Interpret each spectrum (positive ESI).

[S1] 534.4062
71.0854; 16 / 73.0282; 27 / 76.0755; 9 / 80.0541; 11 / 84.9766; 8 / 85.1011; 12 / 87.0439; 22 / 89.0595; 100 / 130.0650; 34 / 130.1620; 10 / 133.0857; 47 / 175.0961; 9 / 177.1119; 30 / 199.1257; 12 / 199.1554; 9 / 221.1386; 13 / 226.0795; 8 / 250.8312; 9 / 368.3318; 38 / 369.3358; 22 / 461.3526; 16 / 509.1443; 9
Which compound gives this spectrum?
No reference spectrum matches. Formula: undetermined. Small ions: 130.0650 C9H8N+, 89.0595 C4H9O2+, 87.0439 C4H7O2+, 85.1011 C6H13+, 76.0755 C3H10NO+, 73.0282 C3H5O2+, 71.0854 C5H11+. Commonly read as 130.0650 (indole methylene), 89.0595 (polyethylene glycol unit), though other structures fit. The spectrum may be mixed. Eluted at 270 s. CE 35.

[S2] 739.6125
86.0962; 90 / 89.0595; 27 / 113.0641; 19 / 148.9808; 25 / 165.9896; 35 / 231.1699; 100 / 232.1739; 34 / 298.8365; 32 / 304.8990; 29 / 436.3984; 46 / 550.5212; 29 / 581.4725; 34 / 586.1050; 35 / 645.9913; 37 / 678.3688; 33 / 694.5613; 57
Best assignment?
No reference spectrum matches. Formula: undetermined. Small ions: 89.0595 C4H9O2+, 86.0962 C5H12N+. Commonly read as 89.0595 (polyethylene glycol unit), 86.0962 (leucine or isoleucine immonium), though other structures fit. The spectrum may be mixed. Eluted at 272 s. CE 35.

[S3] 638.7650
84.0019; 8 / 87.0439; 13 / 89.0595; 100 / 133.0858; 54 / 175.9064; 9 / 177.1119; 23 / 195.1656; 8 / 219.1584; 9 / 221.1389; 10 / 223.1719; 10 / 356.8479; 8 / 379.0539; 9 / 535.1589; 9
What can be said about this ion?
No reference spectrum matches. Formula: undetermined. Small ions: 89.0595 C4H9O2+, 87.0439 C4H7O2+. Commonly read as 89.0595 (polyethylene glycol unit), though other structures fit. Eluted at 272 s. CE 35.

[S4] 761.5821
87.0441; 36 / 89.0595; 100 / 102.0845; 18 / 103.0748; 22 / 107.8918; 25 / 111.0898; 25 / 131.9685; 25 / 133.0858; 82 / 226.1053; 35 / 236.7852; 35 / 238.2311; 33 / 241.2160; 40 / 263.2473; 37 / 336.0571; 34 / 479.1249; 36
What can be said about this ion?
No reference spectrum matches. Formula: undetermined. Small ions: 89.0595 C4H9O2+, 87.0441 C4H7O2+. Commonly read as 89.0595 (polyethylene glycol unit), though other structures fit. The spectrum may be mixed. Eluted at 273 s. CE 35.

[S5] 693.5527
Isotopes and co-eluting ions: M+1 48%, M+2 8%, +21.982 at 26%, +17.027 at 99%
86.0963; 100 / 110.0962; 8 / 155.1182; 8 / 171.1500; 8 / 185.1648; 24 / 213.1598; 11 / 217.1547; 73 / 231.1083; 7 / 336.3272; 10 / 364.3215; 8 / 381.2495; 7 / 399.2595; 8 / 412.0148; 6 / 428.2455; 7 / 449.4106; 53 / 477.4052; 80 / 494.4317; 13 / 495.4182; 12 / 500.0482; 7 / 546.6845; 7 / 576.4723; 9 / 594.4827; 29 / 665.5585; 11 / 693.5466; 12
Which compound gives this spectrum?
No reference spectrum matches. Ranked ion formulas (unconfirmed): C37H78N2O7P+ 0.21. Losses from the precursor: CO to 665.5585. Small ions: 155.1182 C8H15N2O+, 110.0962 C7H12N+, 86.0963 C5H12N+. Commonly read as 86.0963 (leucine or isoleucine immonium), though other structures fit. Eluted at 294 s. CE 35.

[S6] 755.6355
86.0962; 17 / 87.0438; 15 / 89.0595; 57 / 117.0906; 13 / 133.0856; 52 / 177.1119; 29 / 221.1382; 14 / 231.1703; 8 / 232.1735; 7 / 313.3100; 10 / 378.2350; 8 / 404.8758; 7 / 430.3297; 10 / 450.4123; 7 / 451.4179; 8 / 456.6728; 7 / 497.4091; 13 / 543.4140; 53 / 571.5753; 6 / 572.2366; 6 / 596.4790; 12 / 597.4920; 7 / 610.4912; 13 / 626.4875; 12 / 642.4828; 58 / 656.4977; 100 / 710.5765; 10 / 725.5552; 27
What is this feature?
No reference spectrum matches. Formula: undetermined. Small ions: 117.0906 C6H13O2+, 89.0595 C4H9O2+, 87.0438 C4H7O2+, 86.0962 C5H12N+. Commonly read as 89.0595 (polyethylene glycol unit), 86.0962 (leucine or isoleucine immonium), though other structures fit. The spectrum may be mixed. Eluted at 309 s. CE 35.

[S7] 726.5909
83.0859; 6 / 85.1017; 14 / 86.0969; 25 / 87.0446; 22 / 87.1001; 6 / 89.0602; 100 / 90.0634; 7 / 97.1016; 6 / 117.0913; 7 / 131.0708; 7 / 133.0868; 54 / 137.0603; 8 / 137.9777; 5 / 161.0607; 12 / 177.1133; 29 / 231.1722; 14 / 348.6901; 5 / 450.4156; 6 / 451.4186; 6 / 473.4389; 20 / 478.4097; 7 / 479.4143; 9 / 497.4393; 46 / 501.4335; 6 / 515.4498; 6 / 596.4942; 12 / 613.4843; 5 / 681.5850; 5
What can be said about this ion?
Tentative composition C40H78N5O6+. What was isolated is the M+2 isotope of that ion. The spectrum may be mixed. Eluted at 312 s. CE 35.

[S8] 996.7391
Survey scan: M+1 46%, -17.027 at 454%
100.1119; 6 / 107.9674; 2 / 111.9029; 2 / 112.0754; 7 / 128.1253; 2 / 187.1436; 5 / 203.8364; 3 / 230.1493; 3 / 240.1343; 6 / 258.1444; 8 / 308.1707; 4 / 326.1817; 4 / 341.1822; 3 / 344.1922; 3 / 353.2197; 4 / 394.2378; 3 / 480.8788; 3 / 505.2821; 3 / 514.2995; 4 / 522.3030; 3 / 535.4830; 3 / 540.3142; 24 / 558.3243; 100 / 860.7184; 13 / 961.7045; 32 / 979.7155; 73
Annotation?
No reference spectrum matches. Formula: undetermined. Small ions: 112.0754 C6H10NO+, 100.1119 C6H14N+. Eluted at 316 s. CE 35.

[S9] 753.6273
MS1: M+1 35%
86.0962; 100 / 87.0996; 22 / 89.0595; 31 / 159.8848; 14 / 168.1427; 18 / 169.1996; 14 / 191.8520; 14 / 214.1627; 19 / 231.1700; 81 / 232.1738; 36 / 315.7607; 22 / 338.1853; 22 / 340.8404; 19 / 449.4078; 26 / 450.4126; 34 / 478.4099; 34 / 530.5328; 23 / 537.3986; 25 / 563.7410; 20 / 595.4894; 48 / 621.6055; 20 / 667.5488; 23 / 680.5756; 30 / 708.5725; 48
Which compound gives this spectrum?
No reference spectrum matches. Formula: undetermined. Small ions: 89.0595 C4H9O2+, 86.0962 C5H12N+. Commonly read as 89.0595 (polyethylene glycol unit), 86.0962 (leucine or isoleucine immonium), though other structures fit. Eluted at 316 s. CE 35.

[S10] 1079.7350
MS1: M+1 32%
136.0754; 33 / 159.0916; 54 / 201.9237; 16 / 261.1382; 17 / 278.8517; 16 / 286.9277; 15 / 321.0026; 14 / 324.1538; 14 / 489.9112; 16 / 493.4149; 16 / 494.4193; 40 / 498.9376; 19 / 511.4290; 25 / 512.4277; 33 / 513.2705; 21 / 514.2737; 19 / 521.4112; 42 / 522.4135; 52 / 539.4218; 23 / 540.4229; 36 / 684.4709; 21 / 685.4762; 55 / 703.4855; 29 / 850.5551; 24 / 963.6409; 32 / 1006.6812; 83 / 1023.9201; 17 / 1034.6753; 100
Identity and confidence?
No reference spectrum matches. Formula: undetermined. Losses from the precursor: C2H7N to 1034.6753. Small ions: 159.0916 C10H11N2+, 136.0754 C8H10NO+. Commonly read as 159.0916 (tryptophan immonium), 136.0754 (tyrosine immonium), though other structures fit. Eluted at 317 s. CE 35.

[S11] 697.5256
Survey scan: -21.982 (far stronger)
86.0963; 16 "C5H12N+" / 89.0595; 13 / 91.0678; 11 / 132.8797; 10 / 146.9817; 20 "C2H5NaO4P+" / 152.8224; 11 / 245.1898; 12 "C17H25O+" / 270.7639; 11 / 290.9008; 10 / 311.2220; 12 / 330.0408; 12 / 334.6913; 11 / 358.1316; 15 / 512.2670; 16 / 514.4592; 69 / 596.6188; 12 / 598.3043; 12 / 638.4517; 73 "C34H66NNaO6P+ (C3H9N lost)" / 697.5256; 100 "C37H75N2NaO6P+ precursor"
Which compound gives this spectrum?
Ion C37H75N2NaO6P+, likely [M+Na]+ of C37H75N2O6P; structure open. Eluted at 317 s. CE 35.

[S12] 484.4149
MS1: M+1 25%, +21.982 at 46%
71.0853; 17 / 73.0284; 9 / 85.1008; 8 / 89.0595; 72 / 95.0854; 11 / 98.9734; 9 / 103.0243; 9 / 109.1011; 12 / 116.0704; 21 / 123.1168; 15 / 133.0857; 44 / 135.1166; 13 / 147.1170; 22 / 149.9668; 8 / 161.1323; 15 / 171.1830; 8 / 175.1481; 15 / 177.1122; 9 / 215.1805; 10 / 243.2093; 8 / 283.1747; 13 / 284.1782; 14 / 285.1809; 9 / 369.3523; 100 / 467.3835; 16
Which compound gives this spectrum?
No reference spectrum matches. Formula: undetermined. Small ions: 161.1323 C12H17+, 147.1170 C11H15+, 135.1166 C10H15+, 123.1168 C9H15+, 116.0704 C5H10NO2+, 109.1011 C8H13+, 95.0854 C7H11+, 89.0595 C4H9O2+, 85.1008 C6H13+, 73.0284 C3H5O2+, 71.0853 C5H11+. Commonly read as 89.0595 (polyethylene glycol unit), though other structures fit. Eluted at 318 s. CE 35.

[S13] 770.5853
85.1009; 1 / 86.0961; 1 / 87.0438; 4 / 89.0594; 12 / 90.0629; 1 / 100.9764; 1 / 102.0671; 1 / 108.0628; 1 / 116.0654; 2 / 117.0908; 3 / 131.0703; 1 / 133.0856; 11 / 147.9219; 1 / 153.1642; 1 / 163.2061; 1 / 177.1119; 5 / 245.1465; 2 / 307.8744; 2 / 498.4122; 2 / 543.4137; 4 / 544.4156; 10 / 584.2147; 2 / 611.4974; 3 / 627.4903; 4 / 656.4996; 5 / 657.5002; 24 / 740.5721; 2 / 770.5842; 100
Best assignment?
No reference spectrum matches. Formula: undetermined. Small ions: 153.1642 C11H21+, 131.0703 C6H11O3+, 117.0908 C6H13O2+, 89.0594 C4H9O2+, 87.0438 C4H7O2+, 85.1009 C6H13+. Commonly read as 89.0594 (polyethylene glycol unit), though other structures fit. The spectrum may be mixed. Eluted at 326 s. CE 35.

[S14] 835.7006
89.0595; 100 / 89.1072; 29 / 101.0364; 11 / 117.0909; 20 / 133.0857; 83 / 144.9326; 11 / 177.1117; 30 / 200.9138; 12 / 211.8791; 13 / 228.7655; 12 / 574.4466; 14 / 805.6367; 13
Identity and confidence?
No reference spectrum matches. Formula: undetermined. Small ions: 117.0909 C6H13O2+, 89.1072 C4H13N2+, 89.0595 C4H9O2+. Commonly read as 89.0595 (polyethylene glycol unit), though other structures fit. The spectrum may be mixed. Eluted at 326 s. CE 35.

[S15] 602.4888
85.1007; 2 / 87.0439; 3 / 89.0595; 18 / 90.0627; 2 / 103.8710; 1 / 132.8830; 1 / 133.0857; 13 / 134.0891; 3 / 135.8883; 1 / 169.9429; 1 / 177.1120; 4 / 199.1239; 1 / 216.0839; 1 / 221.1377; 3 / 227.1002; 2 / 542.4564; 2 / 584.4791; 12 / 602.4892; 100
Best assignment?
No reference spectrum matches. Formula: undetermined. Losses from the precursor: H2O to 584.4791. Small ions: 89.0595 C4H9O2+, 87.0439 C4H7O2+, 85.1007 C6H13+. Commonly read as 89.0595 (polyethylene glycol unit), though other structures fit. The spectrum may be mixed. Eluted at 332 s. CE 35.

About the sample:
Organism or sample type: Homo sapiens
Acquired on: Obitrap ID-X Tribrid
Clinical group: deceased body donor
Material: tibial bone
Method: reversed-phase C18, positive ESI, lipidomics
Decomposition stage: Skeletonised
Time: 834 days post-mortem
Title: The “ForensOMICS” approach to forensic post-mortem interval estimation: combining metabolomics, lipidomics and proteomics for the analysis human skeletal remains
